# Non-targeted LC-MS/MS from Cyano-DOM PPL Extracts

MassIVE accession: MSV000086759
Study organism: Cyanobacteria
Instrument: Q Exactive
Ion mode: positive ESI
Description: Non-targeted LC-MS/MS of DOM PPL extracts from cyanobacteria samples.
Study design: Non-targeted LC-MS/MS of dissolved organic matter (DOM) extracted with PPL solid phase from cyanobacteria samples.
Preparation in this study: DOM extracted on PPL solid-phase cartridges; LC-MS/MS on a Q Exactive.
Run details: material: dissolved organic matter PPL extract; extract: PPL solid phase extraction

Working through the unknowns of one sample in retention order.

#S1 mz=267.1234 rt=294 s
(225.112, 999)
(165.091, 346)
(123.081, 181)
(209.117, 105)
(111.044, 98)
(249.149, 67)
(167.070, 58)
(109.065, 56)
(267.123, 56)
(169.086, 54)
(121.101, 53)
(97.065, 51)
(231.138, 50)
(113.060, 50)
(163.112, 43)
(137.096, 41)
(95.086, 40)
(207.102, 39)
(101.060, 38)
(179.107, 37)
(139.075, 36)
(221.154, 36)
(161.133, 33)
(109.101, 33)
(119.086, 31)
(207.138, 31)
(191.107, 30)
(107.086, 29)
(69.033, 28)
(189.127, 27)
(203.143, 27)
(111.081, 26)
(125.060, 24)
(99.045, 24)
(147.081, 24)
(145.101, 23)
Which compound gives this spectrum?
C14H19O5+; most likely C14H18O5 as [M+H]+. No structure assigned. Estimated probability 0.85.
Assigned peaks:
97.065 C6H9O+ (C8H10O4 lost)
109.065 C7H9O+ (C7H10O4 lost)
111.044 C6H7O2+ (C8H12O3 lost)
113.060 C6H9O2+ (C8H10O3 lost)
121.101 C9H13+ (C5H6O5 lost)
123.081 C8H11O+ (C6H8O4 lost)
137.096 C9H13O+ (C5H6O4 lost)
163.112 C11H15O+ (C3H4O4 lost)
165.091 C10H13O2+ (C4H6O3 lost)
167.070 C9H11O3+ (C5H8O2 lost)
169.086 C9H13O3+ (C5H6O2 lost)
209.117 C12H17O3+ (C2H2O2 lost)
225.112 C12H17O4+ (C2H2O lost)
267.123 C14H19O5+ precursor

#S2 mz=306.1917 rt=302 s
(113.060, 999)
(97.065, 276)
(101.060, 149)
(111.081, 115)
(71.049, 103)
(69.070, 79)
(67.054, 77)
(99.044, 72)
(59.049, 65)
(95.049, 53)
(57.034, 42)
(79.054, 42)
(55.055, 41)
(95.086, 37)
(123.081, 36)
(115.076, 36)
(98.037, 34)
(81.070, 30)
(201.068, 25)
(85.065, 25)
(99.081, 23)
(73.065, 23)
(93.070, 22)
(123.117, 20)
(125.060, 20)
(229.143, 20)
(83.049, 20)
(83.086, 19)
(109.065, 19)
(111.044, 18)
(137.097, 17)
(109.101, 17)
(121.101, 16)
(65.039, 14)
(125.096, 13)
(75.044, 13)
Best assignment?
C14H28NO6+; most likely C14H24O6 as [M+NH4]+. No structure assigned. Estimated probability 0.79.
Assigned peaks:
55.055 C4H7+
57.034 C3H5O+
59.049 C3H7O+
67.054 C5H7+
69.070 C5H9+
71.049 C4H7O+
79.054 C6H7+
95.049 C6H7O+
97.065 C6H9O+
99.044 C5H7O2+
101.060 C5H9O2+
111.081 C7H11O+ (C7H17NO5 lost)
113.060 C6H9O2+ (C8H19NO4 lost)

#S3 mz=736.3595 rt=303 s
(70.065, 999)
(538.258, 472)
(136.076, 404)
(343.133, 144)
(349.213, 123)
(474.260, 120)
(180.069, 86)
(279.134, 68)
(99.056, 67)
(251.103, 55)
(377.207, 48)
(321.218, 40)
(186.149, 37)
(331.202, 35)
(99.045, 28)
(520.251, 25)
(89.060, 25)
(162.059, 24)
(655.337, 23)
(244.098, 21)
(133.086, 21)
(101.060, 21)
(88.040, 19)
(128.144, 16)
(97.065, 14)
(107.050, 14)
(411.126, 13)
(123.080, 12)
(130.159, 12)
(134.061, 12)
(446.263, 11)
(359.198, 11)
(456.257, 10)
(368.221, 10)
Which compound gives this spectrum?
Best ion formula, uncertain: C35H54N5O10S+. Estimated probability 0.65.
Assigned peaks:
70.065 C4H8N+
99.056 C4H7N2O+
136.076 C8H10NO+
180.069 C6H14NO3S+
251.103 C12H15N2O4+
279.134 C14H19N2O4+
321.218 C18H29N2O3+
349.213 C19H29N2O4+
377.207 C20H29N2O5+

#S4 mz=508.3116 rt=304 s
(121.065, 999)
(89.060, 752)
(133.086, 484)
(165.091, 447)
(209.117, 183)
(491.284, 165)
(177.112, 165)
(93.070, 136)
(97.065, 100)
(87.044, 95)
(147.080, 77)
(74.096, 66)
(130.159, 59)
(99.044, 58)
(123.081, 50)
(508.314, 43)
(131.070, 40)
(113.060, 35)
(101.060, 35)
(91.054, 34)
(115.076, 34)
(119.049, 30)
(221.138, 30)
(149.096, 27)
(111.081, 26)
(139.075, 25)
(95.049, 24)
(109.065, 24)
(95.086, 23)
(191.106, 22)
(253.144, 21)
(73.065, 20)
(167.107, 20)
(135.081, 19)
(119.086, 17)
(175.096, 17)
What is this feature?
[M+NH4]+ of C24H42O10, probably OCCOCCOCCOCCOCCOCCOCCOCCOCCOc1ccccc1. Class: Phenol ethers. Estimated probability 0.75.
Structure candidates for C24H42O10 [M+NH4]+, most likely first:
OCCOCCOCCOCCOCCOCCOCCOCCOCCOc1ccccc1 0.75
other 0.25
Assigned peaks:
87.044 C4H7O2+
89.060 C4H9O2+ (piece *CCOCCO)
93.070 C7H9+
97.065 C6H9O+
99.044 C5H7O2+
121.065 C8H9O+ (piece *CCOc1ccccc1)
123.081 C8H11O+ (piece *CCOc1ccccc1)
131.070 C6H11O3+
133.086 C6H13O3+ (piece *CCOCCOCCO)
147.080 C10H11O+
165.091 C10H13O2+ (piece *CCOCCOc1ccccc1)
177.112 C8H17O4+ (piece *CCOCCOCCOCCO)
209.117 C12H17O3+ (piece *CCOCCOCCOc1ccccc1)
491.284 C24H43O10+ (NH3 lost)
508.314 C24H46NO10+ precursor

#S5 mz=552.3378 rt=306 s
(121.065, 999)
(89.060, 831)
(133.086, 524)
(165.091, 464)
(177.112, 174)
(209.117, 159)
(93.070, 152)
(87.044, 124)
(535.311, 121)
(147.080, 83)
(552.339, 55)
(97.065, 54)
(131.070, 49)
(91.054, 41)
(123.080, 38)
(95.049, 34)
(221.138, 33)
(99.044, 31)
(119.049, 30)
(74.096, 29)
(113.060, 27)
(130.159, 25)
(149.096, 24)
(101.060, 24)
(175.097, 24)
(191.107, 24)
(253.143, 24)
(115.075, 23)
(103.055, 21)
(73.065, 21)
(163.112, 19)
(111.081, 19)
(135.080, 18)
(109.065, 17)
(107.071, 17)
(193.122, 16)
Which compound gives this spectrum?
[M+NH4]+ of C26H46O11, probably OCCOCCOCCOCCOCCOCCOCCOCCOCCOCCOc1ccccc1. Class: Phenol ethers. Estimated probability 0.74.
Structure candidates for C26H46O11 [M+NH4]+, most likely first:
OCCOCCOCCOCCOCCOCCOCCOCCOCCOCCOc1ccccc1 0.74
other 0.26
Assigned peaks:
87.044 C4H7O2+
89.060 C4H9O2+ (piece *CCOCCO)
91.054 C7H7+
93.070 C7H9+
97.065 C6H9O+
121.065 C8H9O+ (piece *CCOc1ccccc1)
131.070 C6H11O3+
133.086 C6H13O3+ (piece *CCOCCOCCO)
147.080 C10H11O+
165.091 C10H13O2+ (piece *CCOCCOc1ccccc1)
177.112 C8H17O4+ (piece *CCOCCOCCOCCO)
209.117 C12H17O3+ (piece *CCOCCOCCOc1ccccc1)
535.311 C26H47O11+ (NH3 lost)
552.339 C26H50NO11+ precursor

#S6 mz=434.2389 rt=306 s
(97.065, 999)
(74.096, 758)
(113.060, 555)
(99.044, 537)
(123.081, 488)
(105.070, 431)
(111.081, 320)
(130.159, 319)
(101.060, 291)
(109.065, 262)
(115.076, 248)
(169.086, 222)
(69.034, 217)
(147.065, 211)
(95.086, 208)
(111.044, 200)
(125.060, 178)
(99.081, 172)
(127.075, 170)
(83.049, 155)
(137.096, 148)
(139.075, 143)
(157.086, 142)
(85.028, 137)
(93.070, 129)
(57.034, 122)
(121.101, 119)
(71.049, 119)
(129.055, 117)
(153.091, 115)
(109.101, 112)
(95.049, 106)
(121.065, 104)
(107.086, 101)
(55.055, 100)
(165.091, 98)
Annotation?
Best ion formula, uncertain: C20H36NO9+. Estimated probability 0.62.
Assigned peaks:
55.055 C4H7+
57.034 C3H5O+
69.034 C4H5O+
71.049 C4H7O+
83.049 C5H7O+
85.028 C4H5O2+
93.070 C7H9+
95.049 C6H7O+
95.086 C7H11+
97.065 C6H9O+
99.044 C5H7O2+
99.081 C6H11O+
101.060 C5H9O2+
105.070 C8H9+
107.086 C8H11+
109.065 C7H9O+
109.101 C8H13+
111.044 C6H7O2+
111.081 C7H11O+
113.060 C6H9O2+
115.076 C6H11O2+
121.065 C8H9O+
121.101 C9H13+
123.081 C8H11O+
125.060 C7H9O2+
127.075 C7H11O2+
129.055 C6H9O3+
137.096 C9H13O+
139.075 C8H11O2+
147.065 C6H11O4+
153.091 C9H13O2+
157.086 C8H13O3+
165.091 C10H13O2+
169.086 C9H13O3+

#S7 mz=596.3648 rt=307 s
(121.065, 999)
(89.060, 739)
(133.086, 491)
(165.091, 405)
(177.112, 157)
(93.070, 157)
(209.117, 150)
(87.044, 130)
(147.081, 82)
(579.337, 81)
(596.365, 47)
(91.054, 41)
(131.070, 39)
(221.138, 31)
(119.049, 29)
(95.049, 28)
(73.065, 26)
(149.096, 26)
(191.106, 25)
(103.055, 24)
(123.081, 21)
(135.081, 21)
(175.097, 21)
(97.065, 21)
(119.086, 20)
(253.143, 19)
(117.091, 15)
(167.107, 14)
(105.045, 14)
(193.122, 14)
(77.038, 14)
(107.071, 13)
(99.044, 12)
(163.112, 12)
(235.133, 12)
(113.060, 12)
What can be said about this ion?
[M+NH4]+ of C28H50O12, probably OCCOCCOCCOCCOCCOCCOCCOCCOCCOCCOCCOc1ccccc1. Class: Phenol ethers. Estimated probability 0.77.
Structure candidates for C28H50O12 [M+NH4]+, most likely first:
OCCOCCOCCOCCOCCOCCOCCOCCOCCOCCOCCOc1ccccc1 0.77
other 0.23
Assigned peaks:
87.044 C4H7O2+
89.060 C4H9O2+ (piece *CCOCCO)
91.054 C7H7+
93.070 C7H9+
121.065 C8H9O+ (piece *CCOc1ccccc1)
133.086 C6H13O3+ (piece *CCOCCOCCO)
147.081 C10H11O+
165.091 C10H13O2+ (piece *CCOCCOc1ccccc1)
177.112 C8H17O4+ (piece *CCOCCOCCOCCO)
209.117 C12H17O3+ (piece *CCOCCOCCOc1ccccc1)
579.337 C28H51O12+ (NH3 lost)
596.365 C28H54NO12+ precursor

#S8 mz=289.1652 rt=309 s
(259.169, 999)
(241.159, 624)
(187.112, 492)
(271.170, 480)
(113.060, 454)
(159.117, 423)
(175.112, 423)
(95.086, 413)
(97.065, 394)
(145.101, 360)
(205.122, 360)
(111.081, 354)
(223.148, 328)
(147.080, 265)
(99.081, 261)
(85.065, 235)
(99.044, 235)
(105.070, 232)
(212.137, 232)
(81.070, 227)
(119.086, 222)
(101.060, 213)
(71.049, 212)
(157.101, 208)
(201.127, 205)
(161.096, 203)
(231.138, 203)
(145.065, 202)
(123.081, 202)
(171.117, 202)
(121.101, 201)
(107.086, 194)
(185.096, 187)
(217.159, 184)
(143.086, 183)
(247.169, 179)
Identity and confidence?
Best ion formula, uncertain: C14H25O6+. This scan alone may not settle the call. Estimated probability 0.71.
Assigned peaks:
71.049 C4H7O+
81.070 C6H9+
85.065 C5H9O+
95.086 C7H11+ (C7H14O6 lost)
97.065 C6H9O+ (C8H16O5 lost)
99.044 C5H7O2+ (C9H18O4 lost)
99.081 C6H11O+ (C8H14O5 lost)
101.060 C5H9O2+ (C9H16O4 lost)
105.070 C8H9+ (C6H16O6 lost)
107.086 C8H11+ (C6H14O6 lost)
111.081 C7H11O+ (C7H14O5 lost)
113.060 C6H9O2+ (C8H16O4 lost)
119.086 C9H11+ (C5H14O6 lost)
121.101 C9H13+ (C5H12O6 lost)
123.081 C8H11O+ (C6H14O5 lost)
143.086 C11H11+ (C3H14O6 lost)
145.065 C10H9O+ (C4H16O5 lost)
145.101 C11H13+ (C3H12O6 lost)
147.080 C10H11O+ (C4H14O5 lost)
157.101 C12H13+ (C2H12O6 lost)
159.117 C12H15+ (C2H10O6 lost)
161.096 C11H13O+ (C3H12O5 lost)
171.117 C13H15+ (CH10O6 lost)
175.112 C12H15O+ (C2H10O5 lost)
185.096 C13H13O+ (CH12O5 lost)
187.112 C13H15O+ (CH10O5 lost)
205.122 C13H17O2+ (CH8O4 lost)

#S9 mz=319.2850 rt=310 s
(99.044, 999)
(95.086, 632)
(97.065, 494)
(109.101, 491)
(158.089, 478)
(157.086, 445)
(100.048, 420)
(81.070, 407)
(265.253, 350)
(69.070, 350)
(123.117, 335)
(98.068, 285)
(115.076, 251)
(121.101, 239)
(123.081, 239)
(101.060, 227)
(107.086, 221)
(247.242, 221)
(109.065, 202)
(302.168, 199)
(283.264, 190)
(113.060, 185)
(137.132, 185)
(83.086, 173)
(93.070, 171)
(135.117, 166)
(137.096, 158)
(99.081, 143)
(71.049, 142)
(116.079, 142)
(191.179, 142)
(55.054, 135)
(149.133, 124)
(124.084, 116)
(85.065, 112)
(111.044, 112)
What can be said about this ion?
C18H39O4+; most likely C18H38O4 as [M+H]+. No structure assigned. This scan alone may not settle the call. Estimated probability 0.87.
Assigned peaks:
55.054 C4H7+
69.070 C5H9+
71.049 C4H7O+
81.070 C6H9+
83.086 C6H11+
85.065 C5H9O+
93.070 C7H9+
95.086 C7H11+
97.065 C6H9O+
99.044 C5H7O2+
99.081 C6H11O+
101.060 C5H9O2+
107.086 C8H11+
109.065 C7H9O+
109.101 C8H13+
113.060 C6H9O2+
115.076 C6H11O2+
121.101 C9H13+ (C9H26O4 lost)
123.081 C8H11O+ (C10H28O3 lost)
123.117 C9H15+ (C9H24O4 lost)
135.117 C10H15+ (C8H24O4 lost)
137.096 C9H13O+ (C9H26O3 lost)
137.132 C10H17+ (C8H22O4 lost)
149.133 C11H17+ (C7H22O4 lost)
247.242 C18H31+ (H8O4 lost)
265.253 C18H33O+ (3 H2O lost)
283.264 C18H35O2+ (2 H2O lost)

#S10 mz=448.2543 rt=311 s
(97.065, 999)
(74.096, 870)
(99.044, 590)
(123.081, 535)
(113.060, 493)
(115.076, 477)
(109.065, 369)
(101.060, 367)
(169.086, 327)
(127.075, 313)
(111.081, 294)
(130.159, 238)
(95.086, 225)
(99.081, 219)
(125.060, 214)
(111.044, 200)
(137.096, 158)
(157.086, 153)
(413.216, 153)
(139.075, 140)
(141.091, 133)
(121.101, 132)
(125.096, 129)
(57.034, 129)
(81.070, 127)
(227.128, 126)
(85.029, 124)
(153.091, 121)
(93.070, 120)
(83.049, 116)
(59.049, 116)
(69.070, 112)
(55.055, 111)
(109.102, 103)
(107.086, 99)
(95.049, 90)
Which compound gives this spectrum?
Best ion formula, uncertain: C21H38NO9+. Another ion of the same compound would help confirm this. Estimated probability 0.76.
Assigned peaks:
55.055 C4H7+
57.034 C3H5O+
59.049 C3H7O+
69.070 C5H9+
74.096 C4H12N+
81.070 C6H9+
83.049 C5H7O+
85.029 C4H5O2+
93.070 C7H9+
95.049 C6H7O+
95.086 C7H11+
97.065 C6H9O+
99.044 C5H7O2+
99.081 C6H11O+
101.060 C5H9O2+
107.086 C8H11+
109.065 C7H9O+
109.102 C8H13+
111.044 C6H7O2+
111.081 C7H11O+
113.060 C6H9O2+
115.076 C6H11O2+
121.101 C9H13+
123.081 C8H11O+
125.060 C7H9O2+
125.096 C8H13O+
127.075 C7H11O2+
130.159 C8H20N+
137.096 C9H13O+
139.075 C8H11O2+
141.091 C8H13O2+
153.091 C9H13O2+
157.086 C8H13O3+
169.086 C9H13O3+
227.128 C12H19O4+
413.216 C21H33O8+ (H2O + NH3 lost)

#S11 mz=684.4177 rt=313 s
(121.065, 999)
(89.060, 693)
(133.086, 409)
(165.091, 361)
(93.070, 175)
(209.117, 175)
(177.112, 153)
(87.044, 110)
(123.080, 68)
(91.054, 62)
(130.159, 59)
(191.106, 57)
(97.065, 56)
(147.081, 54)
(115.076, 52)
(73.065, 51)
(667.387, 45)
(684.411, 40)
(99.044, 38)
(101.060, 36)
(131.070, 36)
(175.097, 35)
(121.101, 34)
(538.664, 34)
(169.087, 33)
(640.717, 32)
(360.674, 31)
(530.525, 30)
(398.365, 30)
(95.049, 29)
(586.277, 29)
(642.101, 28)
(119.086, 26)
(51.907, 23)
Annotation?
Tentatively OCCOCCOCCOCCOCCOCCOCCOCCOCCOCCOCCOCCOCCOc1ccccc1 (C32H58O14, [M+NH4]+). Class: Phenol ethers. Estimated probability 0.59.
Structure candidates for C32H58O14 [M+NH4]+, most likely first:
OCCOCCOCCOCCOCCOCCOCCOCCOCCOCCOCCOCCOCCOc1ccccc1 0.59
other 0.41
Assigned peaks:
73.065 C4H9O+
87.044 C4H7O2+
89.060 C4H9O2+
91.054 C7H7+
93.070 C7H9+
97.065 C6H9O+
115.076 C6H11O2+
121.065 C8H9O+
123.080 C8H11O+
133.086 C6H13O3+
147.081 C10H11O+
165.091 C10H13O2+
177.112 C8H17O4+
191.106 C12H15O2+
209.117 C12H17O3+
667.387 C32H59O14+ (NH3 lost)
684.411 C32H62NO14+ precursor

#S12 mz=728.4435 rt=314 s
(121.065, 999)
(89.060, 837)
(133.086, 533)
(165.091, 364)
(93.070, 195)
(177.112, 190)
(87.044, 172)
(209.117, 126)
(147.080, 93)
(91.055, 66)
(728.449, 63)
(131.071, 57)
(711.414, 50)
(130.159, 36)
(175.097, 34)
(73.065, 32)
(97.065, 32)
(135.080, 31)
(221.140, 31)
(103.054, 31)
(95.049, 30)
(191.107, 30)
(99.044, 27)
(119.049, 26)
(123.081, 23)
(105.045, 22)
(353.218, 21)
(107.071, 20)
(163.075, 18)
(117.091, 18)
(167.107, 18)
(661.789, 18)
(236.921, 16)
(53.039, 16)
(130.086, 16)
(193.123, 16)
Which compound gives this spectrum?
Tentatively OCCOCCOCCOCCOCCOCCOCCOCCOCCOCCOCCOCCOCCOCCOc1ccccc1 (C34H62O15, [M+NH4]+). Class: Phenol ethers. Estimated probability 0.64.
Structure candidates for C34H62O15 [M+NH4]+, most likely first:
OCCOCCOCCOCCOCCOCCOCCOCCOCCOCCOCCOCCOCCOCCOc1ccccc1 0.64
other 0.36
Assigned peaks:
87.044 C4H7O2+
89.060 C4H9O2+
91.055 C7H7+
93.070 C7H9+
121.065 C8H9O+
131.071 C6H11O3+
133.086 C6H13O3+
147.080 C10H11O+
165.091 C10H13O2+
177.112 C8H17O4+
209.117 C12H17O3+
711.414 C34H63O15+ (NH3 lost)
728.449 C34H66NO15+ precursor

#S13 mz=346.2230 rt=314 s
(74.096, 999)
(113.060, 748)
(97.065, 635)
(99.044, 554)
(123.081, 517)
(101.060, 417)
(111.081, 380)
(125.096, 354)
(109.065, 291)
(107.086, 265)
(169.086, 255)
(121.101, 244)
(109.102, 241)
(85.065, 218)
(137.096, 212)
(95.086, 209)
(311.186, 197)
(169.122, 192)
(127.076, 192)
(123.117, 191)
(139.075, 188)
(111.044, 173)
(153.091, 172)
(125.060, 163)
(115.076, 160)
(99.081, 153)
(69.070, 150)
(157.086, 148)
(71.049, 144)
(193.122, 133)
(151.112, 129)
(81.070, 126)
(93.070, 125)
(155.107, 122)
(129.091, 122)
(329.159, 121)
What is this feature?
Best ion formula, uncertain: C17H32NO6+. This scan alone may not settle the call. Estimated probability 0.76.
Assigned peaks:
69.070 C5H9+
71.049 C4H7O+
74.096 C4H12N+
81.070 C6H9+
85.065 C5H9O+
93.070 C7H9+
95.086 C7H11+
97.065 C6H9O+
99.044 C5H7O2+
99.081 C6H11O+
101.060 C5H9O2+
107.086 C8H11+
109.065 C7H9O+
109.102 C8H13+
111.044 C6H7O2+
111.081 C7H11O+
113.060 C6H9O2+
115.076 C6H11O2+
121.101 C9H13+
123.081 C8H11O+
123.117 C9H15+
125.060 C7H9O2+
125.096 C8H13O+
127.076 C7H11O2+
129.091 C7H13O2+
137.096 C9H13O+
139.075 C8H11O2+
151.112 C10H15O+ (C7H17NO5 lost)
153.091 C9H13O2+ (C8H19NO4 lost)
155.107 C9H15O2+ (C8H17NO4 lost)
157.086 C8H13O3+ (C9H19NO3 lost)
169.086 C9H13O3+ (C8H19NO3 lost)
169.122 C10H17O2+ (C7H15NO4 lost)
311.186 C17H27O5+ (H2O + NH3 lost)

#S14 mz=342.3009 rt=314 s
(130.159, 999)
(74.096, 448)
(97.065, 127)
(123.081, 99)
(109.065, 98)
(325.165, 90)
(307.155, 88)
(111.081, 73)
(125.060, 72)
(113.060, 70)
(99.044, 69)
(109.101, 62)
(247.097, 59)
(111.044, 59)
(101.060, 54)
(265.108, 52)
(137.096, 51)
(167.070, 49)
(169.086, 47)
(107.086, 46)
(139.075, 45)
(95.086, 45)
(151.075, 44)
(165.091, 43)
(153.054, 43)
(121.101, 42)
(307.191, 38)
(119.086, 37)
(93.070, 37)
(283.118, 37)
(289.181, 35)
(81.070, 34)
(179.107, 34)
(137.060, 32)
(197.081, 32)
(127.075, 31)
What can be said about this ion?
C20H40NO3+; most likely C20H39NO3 as [M+H]+. No structure assigned. Estimated probability 0.81.
Structure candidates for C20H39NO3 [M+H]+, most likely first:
12-(dibutylamino)-12-oxododecanoic acid, CCCCN(CCCC)C(=O)CCCCCCCCCCC(=O)O 0.16
12-(octylamino)-12-oxododecanoic acid, CCCCCCCCNC(=O)CCCCCCCCCCC(=O)O 0.03
other 0.81
Assigned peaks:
74.096 C4H12N+
95.086 C7H11+
97.065 C6H9O+
99.044 C5H7O2+
101.060 C5H9O2+
107.086 C8H11+
109.065 C7H9O+
109.101 C8H13+
111.044 C6H7O2+
111.081 C7H11O+
113.060 C6H9O2+
121.101 C9H13+
123.081 C8H11O+
125.060 C7H9O2+
130.159 C8H20N+
137.096 C9H13O+
139.075 C8H11O2+
151.075 C9H11O2+ (C11H29NO lost)
165.091 C10H13O2+ (C10H27NO lost)
169.086 C9H13O3+ (C11H27N lost)

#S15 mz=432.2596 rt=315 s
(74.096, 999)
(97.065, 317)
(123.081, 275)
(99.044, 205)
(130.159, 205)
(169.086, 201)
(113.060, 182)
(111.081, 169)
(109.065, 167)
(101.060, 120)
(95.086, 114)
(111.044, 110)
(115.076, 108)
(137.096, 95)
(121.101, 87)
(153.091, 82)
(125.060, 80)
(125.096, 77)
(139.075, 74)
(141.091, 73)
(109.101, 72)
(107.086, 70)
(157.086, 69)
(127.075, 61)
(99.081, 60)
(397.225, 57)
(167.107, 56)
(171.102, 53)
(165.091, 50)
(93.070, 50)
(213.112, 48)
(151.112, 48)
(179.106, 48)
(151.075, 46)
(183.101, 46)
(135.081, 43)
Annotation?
Best ion formula, uncertain: C21H38NO8+. Estimated probability 0.89.
Assigned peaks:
93.070 C7H9+
95.086 C7H11+
97.065 C6H9O+
99.044 C5H7O2+
99.081 C6H11O+
101.060 C5H9O2+
107.086 C8H11+
109.065 C7H9O+
109.101 C8H13+
111.044 C6H7O2+
111.081 C7H11O+
113.060 C6H9O2+
115.076 C6H11O2+
121.101 C9H13+
123.081 C8H11O+
125.060 C7H9O2+
125.096 C8H13O+
127.075 C7H11O2+
135.081 C9H11O+
137.096 C9H13O+
139.075 C8H11O2+
141.091 C8H13O2+
151.075 C9H11O2+
151.112 C10H15O+
153.091 C9H13O2+
157.086 C8H13O3+
165.091 C10H13O2+
167.107 C10H15O2+
169.086 C9H13O3+
171.102 C9H15O3+
179.106 C11H15O2+
183.101 C10H15O3+
213.112 C11H17O4+
